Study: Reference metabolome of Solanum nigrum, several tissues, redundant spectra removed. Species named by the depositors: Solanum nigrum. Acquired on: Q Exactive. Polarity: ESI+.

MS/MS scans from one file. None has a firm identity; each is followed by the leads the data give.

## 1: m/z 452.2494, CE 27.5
[169.1589, 1.00](C11H21O+) [95.0862, 0.91](C7H11+) [85.0291, 0.73](C4H5O2+)
[81.0706, 0.48](C6H9+) [127.0393, 0.43](C6H7O3+) [187.1695, 0.42](C11H23O2+)
[105.0187, 0.39](C3H5O4+) [87.0084, 0.36](C3H3O3+) [85.0655, 0.32](C5H9O+)
[69.0344, 0.28](C4H5O+)
What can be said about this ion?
Ion formula probably C20H38NO10+. Confidence 0.64.
Ranked candidates for C20H34O10 [M+NH4]+: 9% CC(C)=CCCC(C)=COC1OC(COC2OCC(O)C(O)C2O)C(O)C(O)C1O; 6% CC(C)=CCCC=CCOC1OC(COC2OCC(O)C(O)C2O)C(O)C(O)C1O; 85% other

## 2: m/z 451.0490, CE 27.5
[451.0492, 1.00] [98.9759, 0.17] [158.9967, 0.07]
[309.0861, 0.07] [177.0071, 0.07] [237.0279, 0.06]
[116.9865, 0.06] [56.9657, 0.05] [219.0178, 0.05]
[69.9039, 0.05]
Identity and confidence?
No confident formula. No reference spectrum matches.

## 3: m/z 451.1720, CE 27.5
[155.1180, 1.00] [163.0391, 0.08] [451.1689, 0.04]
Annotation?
Fragments with one fitting formula: 155.1180 C8H15N2O+. Ranked ion formulas (unconfirmed): C21H27N2O9+ 0.25; C22H31N2O4S2+ 0.09. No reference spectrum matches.

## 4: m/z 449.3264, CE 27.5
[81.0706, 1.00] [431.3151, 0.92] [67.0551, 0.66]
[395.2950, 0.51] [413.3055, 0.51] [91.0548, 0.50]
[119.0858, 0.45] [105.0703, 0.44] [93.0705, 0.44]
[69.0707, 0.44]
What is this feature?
Neutral losses: 2 H2O to 413.3055, 3 H2O to 395.2950. Fragments with one fitting formula: 119.0858 C9H11+, 105.0703 C8H9+, 93.0705 C7H9+, 91.0548 C7H7+, 81.0706 C6H9+. Often a marker: 91.0548 (benzyl or tropylium); isomers are possible. No confident formula. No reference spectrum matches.

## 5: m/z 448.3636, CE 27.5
[430.3531, 1.00](C24H48NO5+ (loss of H2O)) [140.1071, 0.86](C8H14NO+) [60.0453, 0.68](C2H6NO+)
[412.3425, 0.37](C24H46NO4+ (loss of 2 H2O)) [123.0807, 0.24](C8H11O+) [95.0861, 0.19](C7H11+)
[81.0706, 0.15](C6H9+) [81.0341, 0.13](C5H5O+) [176.1282, 0.12](C8H18NO3+)
[128.1073, 0.12](C7H14NO+)
Annotation?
Ion C24H50NO6+, likely [M+H]+ of C24H49NO6; structure open. Confidence 0.71.

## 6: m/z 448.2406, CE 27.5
[86.0971, 1.00](C5H12N+) [157.1337, 0.52](C8H17N2O+) [189.0872, 0.29](C7H13N2O4+)
[264.1192, 0.28](C9H18N3O6+ (loss of C9H16N2O2)) [116.0710, 0.26](C5H10NO2+) [185.1287, 0.25](C9H17N2O2+)
[246.1087, 0.16](C9H16N3O5+) [74.0609, 0.16](C3H8NO+) [228.0979, 0.15](C9H14N3O4+)
[161.0922, 0.14](C6H13N2O3+)
Which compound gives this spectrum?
Ion formula probably C18H34N5O8+. Confidence 0.84.

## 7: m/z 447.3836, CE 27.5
[69.0708, 1.00](C5H9+) [447.3839, 0.90](precursor) [57.0708, 0.75](C4H9+)
[149.0235, 0.71] [83.0862, 0.66](C6H11+) [165.0914, 0.66](C10H13O2+)
[97.1019, 0.64](C7H13+) [71.0864, 0.61](C5H11+) [111.1174, 0.50](C8H15+)
[55.0551, 0.50](C4H7+)
Best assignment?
Ion C29H51O3+, likely [M+H]+ of C29H50O3; structure open. Confidence 0.72.
Ranked candidates for C29H50O3 [M+H]+: 30% Tocopherylquinone, CC1=C(C)C(=O)C(CCC(C)(O)CCCC(C)CCCC(C)CCCC(C)C)=C(C)C1=O; 16% Cc1c(O)c(C)c2c(c1CO)OC(C)(CCCC(C)CCCC(C)CCCC(C)C)CC2; 10% CC1=C(C)C2(O)OC(C)(CCCC(C)CCCC(C)CCCC(C)C)CCC2=C(C)C1=O; 7% CC1=C(C)C2=C(CCC(C)(CCCC(C)CCCC(C)CCCC(C)C)O2)C(C)(O)C1=O; 6% Cc1c(C)c2c(c(C)c1OO)CCC(C)(CCCC(C)CCCC(C)CCCC(C)C)O2; 31% other

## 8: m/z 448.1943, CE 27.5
[448.1941, 1.00](precursor) [259.1192, 0.73] [302.1249, 0.25](C14H16N5O3+ (loss of C5H10N2O3))
[132.0446, 0.18](C8H6NO+) [202.0975, 0.12](C11H12N3O+) [406.1721, 0.12](C18H24N5O6+ (loss of CH2N2))
[120.0447, 0.12](C7H6NO+) [126.0664, 0.08](C5H8N3O+) [230.0927, 0.08](C12H12N3O2+)
[284.1140, 0.08]
Which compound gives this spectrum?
[M+H]+ of C19H25N7O6; best candidate, uncertain: NC1=NC2NCC(CNc3ccc(C(=O)NC(CCC(=O)O)C(=O)O)cc3)NC2C(=O)N1. Confidence 0.58.
Ranked candidates for C19H25N7O6 [M+H]+: 58% NC1=NC2NCC(CNc3ccc(C(=O)NC(CCC(=O)O)C(=O)O)cc3)NC2C(=O)N1; 42% other

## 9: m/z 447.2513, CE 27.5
[335.2581, 1.00](C21H35O3+ (loss of CH5O4P)) [113.0002, 0.58](CH6O4P+) [67.0551, 0.50](C5H7+)
[81.0706, 0.46](C6H9+) [95.0861, 0.37](C7H11+) [93.0706, 0.37](C7H9+)
[79.0550, 0.31](C6H7+) [169.0264, 0.20](C4H10O5P+) [107.0861, 0.20](C8H11+)
[261.2216, 0.19](C18H29O+ (loss of C4H11O6P))
What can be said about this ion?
Ion formula probably C22H40O7P+. Confidence 0.54.
Ranked candidates for C22H39O7P [M+H]+: 17% CCC=CCC=CCC=CCCCCCCCC(=O)OCC(O)COP(=O)(O)OC (in silico); 83% other

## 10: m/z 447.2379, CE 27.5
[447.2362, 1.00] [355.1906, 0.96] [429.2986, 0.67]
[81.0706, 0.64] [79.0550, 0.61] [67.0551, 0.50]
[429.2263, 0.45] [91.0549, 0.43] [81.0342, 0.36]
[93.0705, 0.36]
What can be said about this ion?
Fragments with one fitting formula: 93.0705 C7H9+, 91.0549 C7H7+, 81.0706 C6H9+, 81.0342 C5H5O+, 79.0550 C6H7+. Often a marker: 91.0549 (benzyl or tropylium); isomers are possible. No confident formula. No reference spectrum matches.

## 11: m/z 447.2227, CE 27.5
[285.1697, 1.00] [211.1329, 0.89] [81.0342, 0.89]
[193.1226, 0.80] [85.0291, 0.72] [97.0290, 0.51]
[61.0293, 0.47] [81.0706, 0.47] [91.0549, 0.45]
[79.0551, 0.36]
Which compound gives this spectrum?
Neutral losses: C6H10O5 to 285.1697. Fragments with one fitting formula: 97.0290 C5H5O2+, 91.0549 C7H7+, 85.0291 C4H5O2+, 81.0706 C6H9+, 81.0342 C5H5O+. Often a marker: 91.0549 (benzyl or tropylium); isomers are possible. No confident formula. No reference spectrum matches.

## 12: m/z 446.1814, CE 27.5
[147.0441, 1.00](C9H7O2+) [284.1281, 0.61](C17H18NO3+ (loss of C6H10O5)) [121.0650, 0.31](C8H9O+)
[119.0495, 0.14](C8H7O+) [91.0547, 0.07](C7H7+) [85.0291, 0.07](C4H5O2+)
[86.0971, 0.06](C5H12N+) [93.0704, 0.06](C7H9+) [198.1208, 0.05]
[197.1171, 0.05](C11H17O3+)
Identity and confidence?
[M+H]+ of C23H27NO8; a weak lead is O=C(C=Cc1ccc(OC2OC(CO)C(O)C(O)C2O)cc1)NCCc1ccc(O)cc1 or something close to it. Confidence 0.52.
Ranked candidates for C23H27NO8 [M+H]+: 30% O=C(C=Cc1ccc(O)cc1)NCCc1ccc(OC2OC(CO)C(O)C(O)C2O)cc1; 30% O=C(C=Cc1ccc(OC2OC(CO)C(O)C(O)C2O)cc1)NCCc1ccc(O)cc1; 40% other

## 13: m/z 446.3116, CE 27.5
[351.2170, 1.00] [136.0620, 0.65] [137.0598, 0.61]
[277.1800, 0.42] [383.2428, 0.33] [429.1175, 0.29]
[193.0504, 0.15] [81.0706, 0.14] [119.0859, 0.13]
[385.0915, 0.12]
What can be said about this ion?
Fragments with one fitting formula: 136.0620 C5H6N5+, 119.0859 C9H11+, 81.0706 C6H9+. Often a marker: 136.0620 (protonated adenine); isomers are possible. No confident formula. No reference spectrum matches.

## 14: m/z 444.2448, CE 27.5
[85.0291, 1.00](C4H5O2+) [145.0497, 0.54](C6H9O4+) [127.0392, 0.25](C6H7O3+)
[163.0603, 0.23](C6H11O5+) [97.0290, 0.21](C5H5O2+) [69.0343, 0.18](C4H5O+)
[109.0289, 0.09](C6H5O2+) [61.0293, 0.09](C2H5O2+) [81.0342, 0.08](C5H5O+)
[86.0971, 0.06]
What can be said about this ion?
[M+NH4]+ of C18H34O11; a weak lead is CCCCCCOC1OC(COC2OC(CO)C(O)C(O)C2O)C(O)C(O)C1O or something close to it. Confidence 0.51.
Ranked candidates for C18H34O11 [M+NH4]+: 25% CCCCCCOC1OC(CO)C(OC2OC(CO)C(O)C(O)C2O)C(O)C1O; 4% CCCCCCOC1OC(COC2OC(CO)C(O)C(O)C2O)C(O)C(O)C1O; 71% other

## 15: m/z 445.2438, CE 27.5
[81.0706, 1.00](C6H9+) [93.0705, 0.95](C7H9+) [67.0551, 0.82](C5H7+)
[91.0548, 0.80](C7H7+) [79.0550, 0.78](C6H7+) [275.2013, 0.71](C18H27O2+ (loss of C4H10O7))
[95.0862, 0.63](C7H11+) [105.0704, 0.57](C8H9+) [107.0861, 0.56](C8H11+)
[69.0707, 0.49](C5H9+)
Annotation?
Ion formula probably C22H37O9+. Confidence 0.59.

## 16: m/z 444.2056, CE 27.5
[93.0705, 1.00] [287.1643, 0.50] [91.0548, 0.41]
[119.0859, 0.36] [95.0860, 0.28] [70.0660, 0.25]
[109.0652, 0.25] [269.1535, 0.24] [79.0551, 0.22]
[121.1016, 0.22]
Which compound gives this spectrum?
Fragments with one fitting formula: 121.1016 C9H13+, 119.0859 C9H11+, 109.0652 C7H9O+, 95.0860 C7H11+, 93.0705 C7H9+, 91.0548 C7H7+. Often a marker: 91.0548 (benzyl or tropylium); isomers are possible. Ranked ion formulas (unconfirmed): C21H34NO7S+ 0.31. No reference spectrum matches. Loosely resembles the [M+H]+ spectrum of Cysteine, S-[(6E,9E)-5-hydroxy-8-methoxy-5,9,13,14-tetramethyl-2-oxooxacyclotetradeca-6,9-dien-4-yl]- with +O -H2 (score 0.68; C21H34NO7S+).

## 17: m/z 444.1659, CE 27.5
[147.0442, 1.00](C9H7O2+) [119.0495, 0.19](C8H7O+) [282.1126, 0.15](C17H16NO3+ (loss of C6H10O5))
[91.0549, 0.06](C7H7+)
Which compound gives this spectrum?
Ion C23H26NO8+, likely [M+H]+ of C23H25NO8; structure open. Confidence 0.79.
Ranked candidates for C23H25NO8 [M+H]+: 13% O=C(C=Cc1ccc(O)cc1)NC=Cc1ccc(OC2OC(CO)C(O)C(O)C2O)cc1 (in silico); 3% O=C(C=Cc1ccc(OC2OC(CO)C(O)C(O)C2O)cc1)NC=Cc1ccc(O)cc1 (in silico); 84% other

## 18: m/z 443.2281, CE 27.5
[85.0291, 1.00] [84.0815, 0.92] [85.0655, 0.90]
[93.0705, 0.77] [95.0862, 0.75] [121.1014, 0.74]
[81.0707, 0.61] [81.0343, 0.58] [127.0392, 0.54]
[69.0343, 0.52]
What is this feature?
Fragments with one fitting formula: 127.0392 C6H7O3+, 121.1014 C9H13+, 95.0862 C7H11+, 93.0705 C7H9+, 85.0655 C5H9O+, 85.0291 C4H5O2+, 84.0815 C5H10N+. Often a marker: 84.0815 (lysine or pipecolate immonium); isomers are possible. No confident formula. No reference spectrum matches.

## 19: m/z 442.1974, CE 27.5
[116.0710, 1.00](C5H10NO2+) [70.0660, 0.69](C4H8N+) [299.1392, 0.62](C17H19N2O3+ (loss of C6H9NO3))
[442.1980, 0.49](precursor) [253.1336, 0.41](C16H17N2O+ (loss of C7H11NO5)) [219.0807, 0.19](C16H11O+)
[191.0856, 0.17](C15H11+) [425.1703, 0.12] [379.1652, 0.12](C22H23N2O4+ (loss of CH5NO2))
[236.1075, 0.11](C16H14NO+)
What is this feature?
[M+H]+ of C23H27N3O6; a weak lead is Tyr-Tyr-Pro, NC(Cc1ccc(O)cc1)C(=O)NC(Cc1ccc(O)cc1)C(=O)N1CCCC1C(=O)O or something close to it. Confidence 0.51.

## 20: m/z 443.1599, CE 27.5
[122.0716, 1.00](C6H8N3+) [443.1599, 0.95](precursor) [123.0794, 0.92](C6H9N3+•)
[281.1069, 0.57](C12H17N4O2S+ (loss of C6H10O5)) [81.0455, 0.20](C4H5N2+) [82.0532, 0.08]
Which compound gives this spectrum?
Ion formula probably C18H27N4O7S+. Confidence 0.67.
Ranked candidates for C18H26N4O7S [M+H]+: 17% Cc1ncc(Cn2c(C)c(CCOC3OC(CO)C(O)C(O)C3O)sc2=O)c(N)n1 (in silico); 83% other

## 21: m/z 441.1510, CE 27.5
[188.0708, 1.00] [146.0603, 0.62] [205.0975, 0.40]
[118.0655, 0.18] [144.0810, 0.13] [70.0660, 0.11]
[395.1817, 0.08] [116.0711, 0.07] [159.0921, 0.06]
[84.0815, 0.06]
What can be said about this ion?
Fragments with one fitting formula: 159.0921 C10H11N2+, 144.0810 C10H10N+, 118.0655 C8H8N+, 116.0711 C5H10NO2+, 84.0815 C5H10N+. Ranked ion formulas (unconfirmed): C19H25N2O10+ 0.35. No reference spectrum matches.

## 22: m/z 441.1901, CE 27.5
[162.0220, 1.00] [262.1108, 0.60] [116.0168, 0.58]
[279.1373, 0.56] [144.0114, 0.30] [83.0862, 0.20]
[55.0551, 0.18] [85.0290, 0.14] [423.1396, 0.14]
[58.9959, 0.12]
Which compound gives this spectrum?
Neutral losses: C6H10O5 to 279.1373. Fragments with one fitting formula: 85.0290 C4H5O2+, 83.0862 C6H11+. No confident formula. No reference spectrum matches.

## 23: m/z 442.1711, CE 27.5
[215.0704, 1.00](C13H11O3+) [163.0392, 0.60](C9H7O3+) [241.0863, 0.48](C15H13O3+)
[189.0912, 0.42](C12H13O2+) [187.0757, 0.35](C12H11O2+) [259.0971, 0.34](C15H15O4+ (loss of C5H13NO6))
[161.0598, 0.31](C10H9O2+) [86.0972, 0.23] [247.0967, 0.20](C14H15O4+ (loss of C6H13NO6))
[213.0910, 0.20](C14H13O2+)
What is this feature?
Ion formula probably C20H28NO10+. Confidence 0.83.

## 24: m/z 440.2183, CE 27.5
[84.0815, 1.00](C5H10N+) [265.1548, 0.82](C14H21N2O3+ (loss of C10H9NO2)) [120.0811, 0.33](C8H10N+)
[395.1966, 0.30](C23H27N2O4+ (loss of CH3NO)) [186.1280, 0.18](C13H16N+) [136.0620, 0.16]
[412.2234, 0.13](C23H30N3O4+ (loss of CO)) [67.0550, 0.10](C5H7+) [136.0759, 0.07](C8H10NO+)
[165.0548, 0.06](C9H9O3+)
Identity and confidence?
Ion C24H30N3O5+, likely [M+H]+ of C24H29N3O5; structure open. Confidence 0.78.

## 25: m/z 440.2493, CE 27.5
[85.0291, 1.00](C4H5O2+) [127.0391, 0.93](C6H7O3+) [105.0187, 0.65](C3H5O4+)
[157.1587, 0.61](C10H21O+) [83.0863, 0.56](C6H11+) [87.0083, 0.50](C3H3O3+)
[69.0344, 0.45](C4H5O+) [109.0289, 0.39](C6H5O2+) [97.0289, 0.39](C5H5O2+)
[231.0504, 0.37](C9H11O7+)
Which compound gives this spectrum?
Ion C19H38NO10+, likely [M+NH4]+ of C19H34O10; structure open. Confidence 0.77.

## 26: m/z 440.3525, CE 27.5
[255.2113, 1.00](C19H27+ (loss of C10H19NO2)) [69.0708, 0.84](C5H9+) [399.3264, 0.73](C27H43O2+ (loss of C2H3N))
[285.2577, 0.70](C21H33+ (loss of C8H13NO2)) [381.3159, 0.33](C27H41O+ (loss of C2H5NO)) [105.0703, 0.31](C8H9+)
[81.0705, 0.28](C6H9+) [121.1015, 0.27](C9H13+) [107.0861, 0.25](C8H11+)
[95.0862, 0.23](C7H11+)
Identity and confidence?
Ion formula probably C29H46NO2+. Confidence 0.83.

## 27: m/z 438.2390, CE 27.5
[147.0441, 1.00](C9H7O2+) [438.2388, 0.70](precursor) [204.1021, 0.38](C12H14NO2+)
[119.0494, 0.20](C8H7O+) [292.2020, 0.11](C16H26N3O2+ (loss of C9H6O2)) [72.0816, 0.07](C4H10N+)
[91.0548, 0.07](C7H7+) [218.1177, 0.05](C13H16NO2+) [136.0619, 0.05]
What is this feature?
[M+H]+ of C25H31N3O4; best candidate, uncertain: Dicoumaroyl Spermidine, O=C(C=Cc1ccc(O)cc1)NCCCCNCCCNC(=O)C=Cc1ccc(O)cc1. Confidence 0.52.
Ranked candidates for C25H31N3O4 [M+H]+: 52% Dicoumaroyl Spermidine, O=C(C=Cc1ccc(O)cc1)NCCCCNCCCNC(=O)C=Cc1ccc(O)cc1; 9% O=C1CC(c2ccc(O)cc2)NCCCN(C(=O)C=Cc2ccc(O)cc2)CCCCN1; 3% O=C1CC(c2ccc(O)cc2)NCCCCN(C(=O)C=Cc2ccc(O)cc2)CCCN1 (in silico); 36% other

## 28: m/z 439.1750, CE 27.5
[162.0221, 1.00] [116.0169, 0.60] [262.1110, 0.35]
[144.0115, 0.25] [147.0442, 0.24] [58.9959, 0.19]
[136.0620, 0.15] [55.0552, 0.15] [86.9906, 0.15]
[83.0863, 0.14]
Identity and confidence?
Fragments with one fitting formula: 136.0620 C5H6N5+, 83.0863 C6H11+. Often a marker: 136.0620 (protonated adenine); isomers are possible. No confident formula. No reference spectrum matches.

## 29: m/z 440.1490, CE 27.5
[422.1382, 1.00](C19H24N3O6S+ (loss of H2O)) [241.0972, 0.32](C14H13N2O2+ (loss of C5H13NO5S)) [301.1187, 0.30](C16H17N2O4+ (loss of C3H9NO3S))
[259.1081, 0.24](C14H15N2O3+ (loss of C5H11NO4S)) [243.1134, 0.20](C14H15N2O2+ (loss of C5H11NO5S)) [317.1371, 0.20](C16H19N3O4+•)
[404.1281, 0.19](C19H22N3O5S+ (loss of 2 H2O)) [285.1229, 0.13] [423.1215, 0.11]
[213.1024, 0.10](C13H13N2O+)
What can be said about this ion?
Ion C19H26N3O7S+, likely [M+H]+ of C19H25N3O7S; structure open. Confidence 0.81.

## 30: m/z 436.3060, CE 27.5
[436.3065, 1.00](precursor) [207.0656, 0.73](C11H11O4+) [163.0392, 0.70](C9H7O3+)
[256.2637, 0.49](C16H34NO+ (loss of C9H8O4)) [88.0764, 0.18](C4H10NO+) [102.0919, 0.16](C5H12NO+)
[70.0660, 0.14](C4H8N+) [57.0708, 0.06](C4H9+) [135.0443, 0.04](C8H7O2+)
What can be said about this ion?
Ion C25H42NO5+, likely [M+H]+ of C25H41NO5; structure open. Confidence 0.80.
Ranked candidates for C25H41NO5 [M+H]+: 16% CCCCCCCCCCCCN(CCO)CCOC(=O)c1ccc(C(=O)OC)cc1 (in silico); 84% other

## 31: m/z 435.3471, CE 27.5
[81.0706, 1.00](C6H9+) [271.2058, 0.78] [99.0810, 0.70](C6H11O+)
[109.1016, 0.57](C8H13+) [399.3258, 0.56](C27H43O2+ (loss of 2 H2O)) [157.1013, 0.48](C12H13+)
[133.1013, 0.43](C10H13+) [67.0551, 0.42](C5H7+) [95.0862, 0.40](C7H11+)
[159.1170, 0.39](C12H15+)
Which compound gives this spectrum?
Ion C27H47O4+, likely [M+H]+ of C27H46O4; structure open. Confidence 0.77.

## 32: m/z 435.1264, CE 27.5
[435.1265, 1.00](precursor) [391.1367, 0.35](C18H24NaO8+ (loss of CO2)) [181.0498, 0.07](C9H9O4+)
[167.0705, 0.04](C9H11O3+) [81.0706, 0.04](C6H9+) [67.0551, 0.04](C5H7+)
[349.1260, 0.04](C16H22NaO7+ (loss of C3H2O3)) [95.0860, 0.04](C7H11+) [233.0809, 0.04](C13H13O4+)
[79.0550, 0.03](C6H7+)
Best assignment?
[M+Na]+ of C19H24O10; a weak lead is C=CCc1ccc(OC2OC(COC(=O)CC(=O)O)C(O)C(O)C2O)c(OC)c1 or something close to it. Confidence 0.50.
Ranked candidates for C19H24O10 [M+Na]+: 22% C=CCc1ccc(OC2OC(COC(=O)CC(=O)O)C(O)C(O)C2O)c(OC)c1; 78% other

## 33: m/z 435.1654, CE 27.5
[233.0810, 1.00](C13H13O4+) [167.0705, 0.19](C9H11O3+) [417.1549, 0.19](C22H25O8+ (loss of H2O))
[263.0919, 0.18](C14H15O5+ (loss of C8H12O4)) [181.0496, 0.16](C9H9O4+) [172.0520, 0.16](C11H8O2+•)
[218.0575, 0.14](C12H10O4+•) [200.0470, 0.09] [107.0496, 0.08](C7H7O+)
Best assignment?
[M+H]+ of C22H26O9; a weak lead is Ciwujiatone, COc1cc(C(=O)C2COC(c3cc(OC)c(O)c(OC)c3)C2CO)cc(OC)c1O or something close to it. Confidence 0.51.
Ranked candidates for C22H26O9 [M+H]+: 41% Ciwujiatone, COc1cc(C(=O)C2COC(c3cc(OC)c(O)c(OC)c3)C2CO)cc(OC)c1O; 59% other

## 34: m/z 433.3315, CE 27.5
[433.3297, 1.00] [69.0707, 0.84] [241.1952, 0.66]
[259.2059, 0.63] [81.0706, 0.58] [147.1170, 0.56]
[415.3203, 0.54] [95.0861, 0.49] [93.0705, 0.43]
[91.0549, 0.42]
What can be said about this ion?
Fragments with one fitting formula: 147.1170 C11H15+, 95.0861 C7H11+, 93.0705 C7H9+, 91.0549 C7H7+, 81.0706 C6H9+. Often a marker: 91.0549 (benzyl or tropylium); isomers are possible. No confident formula. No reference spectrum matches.
